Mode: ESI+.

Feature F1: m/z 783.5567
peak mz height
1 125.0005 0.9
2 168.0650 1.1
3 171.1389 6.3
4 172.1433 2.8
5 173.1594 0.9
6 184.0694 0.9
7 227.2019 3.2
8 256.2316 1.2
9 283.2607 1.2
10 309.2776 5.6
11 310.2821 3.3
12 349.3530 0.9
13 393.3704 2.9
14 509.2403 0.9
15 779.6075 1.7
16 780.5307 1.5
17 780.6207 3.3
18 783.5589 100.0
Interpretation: Not annotated. Retention time: 460 s.

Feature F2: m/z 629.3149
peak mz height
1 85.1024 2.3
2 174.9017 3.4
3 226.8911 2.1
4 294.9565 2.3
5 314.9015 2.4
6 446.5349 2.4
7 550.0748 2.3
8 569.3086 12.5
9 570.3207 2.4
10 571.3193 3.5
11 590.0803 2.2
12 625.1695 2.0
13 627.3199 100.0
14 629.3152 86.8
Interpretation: Best ion formula, uncertain: C26H54KO14+. Another ion of the same compound would help confirm this. Some main peaks are unassigned, so the spectrum may be mixed. Retention time: 133 s.

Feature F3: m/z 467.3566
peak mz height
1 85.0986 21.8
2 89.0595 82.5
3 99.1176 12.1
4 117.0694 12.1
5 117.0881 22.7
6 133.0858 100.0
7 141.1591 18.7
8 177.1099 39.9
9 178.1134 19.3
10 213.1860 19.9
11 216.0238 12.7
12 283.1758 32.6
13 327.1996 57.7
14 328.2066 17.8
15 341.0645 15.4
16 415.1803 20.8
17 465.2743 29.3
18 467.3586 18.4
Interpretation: Best ion formula, uncertain: C24H51O8+. Estimated probability 0.59. Retention time: 244 s.
Assigned peaks: 467.3586 precursor; 327.1996 C14H31O8+; 283.1758 C12H27O7+; 133.0858 C6H13O3+; 117.0694 C9H9+; 99.1176 C7H15+; 89.0595 C4H9O2+
Structure candidates for C24H50O8 [M+H]+, most likely first: CCCCCCCCCCOCCOCCOCCOCCOCCOCCOCCO: 21%; none of these: 79%

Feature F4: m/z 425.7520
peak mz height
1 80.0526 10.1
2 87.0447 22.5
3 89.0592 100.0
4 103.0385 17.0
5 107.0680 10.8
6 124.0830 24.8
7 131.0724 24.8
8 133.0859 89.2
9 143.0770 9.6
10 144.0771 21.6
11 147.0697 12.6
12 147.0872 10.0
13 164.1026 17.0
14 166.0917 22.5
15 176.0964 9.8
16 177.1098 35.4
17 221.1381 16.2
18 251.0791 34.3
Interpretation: Fragments with one fitting formula: 133.0859 C6H13O3+, 103.0385 C4H7O3+, 89.0592 C4H9O2+, 87.0447 C4H7O2+. Retention time: 152 s.

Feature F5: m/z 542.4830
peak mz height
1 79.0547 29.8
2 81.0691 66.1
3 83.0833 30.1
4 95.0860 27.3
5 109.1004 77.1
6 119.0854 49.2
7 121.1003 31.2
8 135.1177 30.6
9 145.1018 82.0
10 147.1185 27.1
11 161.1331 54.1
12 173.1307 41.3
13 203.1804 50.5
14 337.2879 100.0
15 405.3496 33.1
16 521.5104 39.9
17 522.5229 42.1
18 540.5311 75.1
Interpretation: Fragments with one fitting formula: 161.1331 C12H17+, 145.1018 C11H13+, 121.1003 C9H13+, 119.0854 C9H11+, 109.1004 C8H13+, 95.0860 C7H11+, 81.0691 C6H9+, 79.0547 C6H7+. Retention time: 543 s.

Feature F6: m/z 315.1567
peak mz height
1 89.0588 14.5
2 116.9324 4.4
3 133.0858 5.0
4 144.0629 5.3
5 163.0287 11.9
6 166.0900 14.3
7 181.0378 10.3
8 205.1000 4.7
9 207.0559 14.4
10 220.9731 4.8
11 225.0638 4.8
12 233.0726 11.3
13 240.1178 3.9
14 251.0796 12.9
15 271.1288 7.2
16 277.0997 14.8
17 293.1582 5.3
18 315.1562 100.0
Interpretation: Fragments with one fitting formula: 89.0588 C4H9O2+. Retention time: 132 s.

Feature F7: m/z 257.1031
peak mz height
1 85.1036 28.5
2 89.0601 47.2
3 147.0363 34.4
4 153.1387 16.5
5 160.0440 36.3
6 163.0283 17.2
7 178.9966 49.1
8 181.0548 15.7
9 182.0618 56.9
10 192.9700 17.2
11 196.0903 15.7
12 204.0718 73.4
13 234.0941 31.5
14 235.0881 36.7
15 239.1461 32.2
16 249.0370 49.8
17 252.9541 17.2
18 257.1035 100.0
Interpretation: Fragments with one fitting formula: 153.1387 C9H17N2+, 89.0601 C4H9O2+. Retention time: 63 s.

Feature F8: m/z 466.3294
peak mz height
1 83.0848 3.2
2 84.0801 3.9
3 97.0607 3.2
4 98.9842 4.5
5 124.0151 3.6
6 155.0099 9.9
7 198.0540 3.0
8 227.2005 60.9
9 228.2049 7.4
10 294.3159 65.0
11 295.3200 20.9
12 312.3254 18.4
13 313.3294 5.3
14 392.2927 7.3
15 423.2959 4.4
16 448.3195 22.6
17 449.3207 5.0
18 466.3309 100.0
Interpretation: Ion C23H49NO6P+, likely [M+H]+ of C23H48NO6P; structure open. Class: Glycerophospholipids. Estimated probability 0.84. Retention time: 308 s.
Assigned peaks: 466.3309 precursor; 448.3195 C23H47NO5P+ loss of H2O; 392.2927 C20H43NO4P+ loss of C3H6O2; 312.3254 C20H42NO+; 294.3159 C20H40N+; 227.2005 C14H27O2+; 155.0099 C3H8O5P+; 124.0151 C2H7NO3P+; 98.9842 H4O4P+; 84.0801 C5H10N+; 83.0848 C6H11+

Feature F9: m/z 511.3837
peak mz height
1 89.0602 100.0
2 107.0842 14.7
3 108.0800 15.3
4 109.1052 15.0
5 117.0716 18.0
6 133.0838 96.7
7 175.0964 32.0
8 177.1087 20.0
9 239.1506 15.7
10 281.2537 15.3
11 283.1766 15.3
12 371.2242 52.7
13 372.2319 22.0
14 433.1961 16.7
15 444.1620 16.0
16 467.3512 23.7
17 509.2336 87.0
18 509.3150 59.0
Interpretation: Best ion formula, uncertain: C26H55O9+. Some main peaks are unassigned, so the spectrum may be mixed. Retention time: 242 s.

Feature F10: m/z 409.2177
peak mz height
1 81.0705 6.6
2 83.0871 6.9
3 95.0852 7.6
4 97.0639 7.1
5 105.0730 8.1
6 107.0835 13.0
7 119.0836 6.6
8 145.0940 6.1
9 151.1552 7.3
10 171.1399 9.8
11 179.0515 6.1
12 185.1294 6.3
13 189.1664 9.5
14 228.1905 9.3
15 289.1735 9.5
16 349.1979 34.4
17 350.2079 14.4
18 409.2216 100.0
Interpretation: Mass differences fit C2H4O2 to 349.1979. Fragments with one fitting formula: 95.0852 C7H11+, 81.0705 C6H9+. Retention time: 223 s.

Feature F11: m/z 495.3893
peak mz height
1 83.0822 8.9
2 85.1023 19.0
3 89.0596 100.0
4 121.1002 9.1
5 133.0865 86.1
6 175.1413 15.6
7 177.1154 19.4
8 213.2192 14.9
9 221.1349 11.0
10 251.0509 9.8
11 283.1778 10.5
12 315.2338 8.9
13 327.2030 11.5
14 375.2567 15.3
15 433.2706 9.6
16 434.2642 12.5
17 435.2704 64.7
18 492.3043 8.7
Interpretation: Ion C26H55O8+, likely [M+H]+ of C26H54O8; structure open. Retention time: 288 s.

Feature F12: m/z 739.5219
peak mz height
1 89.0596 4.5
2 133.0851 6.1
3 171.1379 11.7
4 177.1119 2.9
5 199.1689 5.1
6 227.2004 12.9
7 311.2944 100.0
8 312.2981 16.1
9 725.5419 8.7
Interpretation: [M+H]+ of C38H74O13; probably CCCCCCCCCCCCCCCCCC(=O)OCCOCCOCCOCCOCCOCCOCCOCCOCCOCC(=O)O or a near isomer. Estimated probability 0.70. Retention time: 378 s.
Assigned peaks: 311.2944 C20H39O2+; 227.2004 C14H27O2+; 199.1689 C12H23O2+; 171.1379 C10H19O2+; 133.0851 C6H13O3+; 89.0596 C4H9O2+
Structure candidates for C38H74O13 [M+H]+, most likely first: CCCCCCCCCCCCCCCCCC(=O)OCCOCCOCCOCCOCCOCCOCCOCCOCCOCC(=O)O: 70%; none of these: 30%

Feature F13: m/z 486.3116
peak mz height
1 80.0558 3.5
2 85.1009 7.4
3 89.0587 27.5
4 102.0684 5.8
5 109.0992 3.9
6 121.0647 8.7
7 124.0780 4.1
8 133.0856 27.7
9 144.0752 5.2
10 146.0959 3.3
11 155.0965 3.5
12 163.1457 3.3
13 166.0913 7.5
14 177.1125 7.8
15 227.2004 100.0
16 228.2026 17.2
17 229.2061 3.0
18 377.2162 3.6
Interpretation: Fragments with one fitting formula: 89.0587 C4H9O2+, 85.1009 C6H13+. Retention time: 257 s.

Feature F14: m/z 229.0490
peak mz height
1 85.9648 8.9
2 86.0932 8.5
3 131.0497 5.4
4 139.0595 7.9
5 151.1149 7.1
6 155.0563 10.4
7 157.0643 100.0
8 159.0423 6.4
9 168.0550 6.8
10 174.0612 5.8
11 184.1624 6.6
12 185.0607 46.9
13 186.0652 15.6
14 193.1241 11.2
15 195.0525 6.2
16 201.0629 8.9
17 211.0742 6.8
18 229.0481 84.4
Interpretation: Tentatively Urolithin, O=c1oc2cc(O)ccc2c2ccc(O)cc12 (C13H8O4, [M+H]+). Estimated probability 0.52. Retention time: 180 s.
Assigned peaks: 229.0481 precursor; 157.0643 C11H9O+ loss of C2O3; 131.0497 C9H7O+ loss of C4H2O3
Structure candidates for C13H8O4 [M+H]+, most likely first: Urolithin, O=c1oc2cc(O)ccc2c2ccc(O)cc12: 52%; none of these: 48%

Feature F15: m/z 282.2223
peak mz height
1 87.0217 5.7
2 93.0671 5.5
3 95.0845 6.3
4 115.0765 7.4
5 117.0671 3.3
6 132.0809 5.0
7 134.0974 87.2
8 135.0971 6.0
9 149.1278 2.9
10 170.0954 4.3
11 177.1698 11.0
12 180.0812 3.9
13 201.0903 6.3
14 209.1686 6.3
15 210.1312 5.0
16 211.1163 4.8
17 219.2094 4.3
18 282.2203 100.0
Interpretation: Best ion formula, uncertain: C20H28N+. Retention time: 408 s.

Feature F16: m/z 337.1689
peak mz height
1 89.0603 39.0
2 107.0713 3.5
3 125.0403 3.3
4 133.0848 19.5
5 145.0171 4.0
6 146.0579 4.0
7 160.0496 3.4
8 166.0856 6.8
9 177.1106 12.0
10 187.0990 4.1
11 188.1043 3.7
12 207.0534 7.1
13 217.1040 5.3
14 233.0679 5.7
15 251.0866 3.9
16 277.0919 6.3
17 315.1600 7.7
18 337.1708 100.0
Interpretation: Fragments with one fitting formula: 89.0603 C4H9O2+. Retention time: 143 s.

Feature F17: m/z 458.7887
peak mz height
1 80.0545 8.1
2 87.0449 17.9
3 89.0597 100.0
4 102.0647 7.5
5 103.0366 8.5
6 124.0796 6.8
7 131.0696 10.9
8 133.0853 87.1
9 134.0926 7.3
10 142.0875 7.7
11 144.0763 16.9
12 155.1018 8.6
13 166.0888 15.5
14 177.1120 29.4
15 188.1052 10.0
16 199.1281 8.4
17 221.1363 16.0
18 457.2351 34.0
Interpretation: Fragments with one fitting formula: 144.0763 C5H10N3O2+, 89.0597 C4H9O2+. Retention time: 154 s.

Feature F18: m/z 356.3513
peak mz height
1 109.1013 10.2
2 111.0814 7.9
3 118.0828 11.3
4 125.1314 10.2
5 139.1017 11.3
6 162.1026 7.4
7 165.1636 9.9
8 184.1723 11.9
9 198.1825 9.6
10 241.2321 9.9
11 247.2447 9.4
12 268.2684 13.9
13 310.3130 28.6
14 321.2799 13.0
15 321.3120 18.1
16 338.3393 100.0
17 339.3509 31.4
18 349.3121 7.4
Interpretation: Ion C22H46NO2+, likely [M+H]+ of C22H45NO2; structure open. Estimated probability 0.85. Retention time: 718 s.
Assigned peaks: 338.3393 C22H44NO+ loss of H2O; 165.1636 C12H21+; 125.1314 C9H17+; 109.1013 C8H13+

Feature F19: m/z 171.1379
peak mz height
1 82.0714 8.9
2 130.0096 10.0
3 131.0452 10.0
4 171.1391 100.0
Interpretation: Ion C10H19O2+, likely [M+H]+ of C10H18O2; structure open. Retention time: 205 s.

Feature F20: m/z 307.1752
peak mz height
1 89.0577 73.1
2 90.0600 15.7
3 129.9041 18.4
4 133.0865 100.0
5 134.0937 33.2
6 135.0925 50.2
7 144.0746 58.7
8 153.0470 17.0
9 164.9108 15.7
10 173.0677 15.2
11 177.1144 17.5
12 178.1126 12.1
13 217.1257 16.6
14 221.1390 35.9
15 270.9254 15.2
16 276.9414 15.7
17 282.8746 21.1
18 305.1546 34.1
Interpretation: Best ion formula, uncertain: C14H27O7+. This scan alone may not settle the call. Some main peaks are unassigned, so the spectrum may be mixed. Retention time: 134 s.

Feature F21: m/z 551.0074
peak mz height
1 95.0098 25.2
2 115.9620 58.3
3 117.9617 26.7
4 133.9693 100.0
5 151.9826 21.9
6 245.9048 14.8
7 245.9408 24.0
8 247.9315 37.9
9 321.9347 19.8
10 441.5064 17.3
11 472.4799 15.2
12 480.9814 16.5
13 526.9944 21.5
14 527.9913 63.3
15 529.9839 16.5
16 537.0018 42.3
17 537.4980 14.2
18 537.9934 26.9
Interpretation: Likely inorganic or metal-containing ion. Estimated probability 0.65. Retention time: 767 s.

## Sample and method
Source: Homo sapiens
Acquired on: maXis
Study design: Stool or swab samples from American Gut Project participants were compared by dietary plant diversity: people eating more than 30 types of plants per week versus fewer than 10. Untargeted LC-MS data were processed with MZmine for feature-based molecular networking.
Treatment: diet with fewer than 10 types of plants
Method: maXis QTOF LC-MS
Dataset: American Gut Project - Subset of High vs Low Plant Eaters - MZmine Processing for FBMN
Keywords: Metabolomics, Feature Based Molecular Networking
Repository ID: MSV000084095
